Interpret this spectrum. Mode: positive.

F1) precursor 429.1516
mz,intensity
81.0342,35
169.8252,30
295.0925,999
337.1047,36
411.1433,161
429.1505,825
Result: Formula candidates: C22H20F3N4O2+ (score 0.12, explains 91%). Retention 1279 s.

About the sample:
Sample origin: Streptomyces coelicolor
Acquired on: Diones UltiMate 3000
Preparation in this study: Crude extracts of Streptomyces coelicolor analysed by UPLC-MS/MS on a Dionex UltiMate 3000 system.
Project: Streptomyces data August 2019
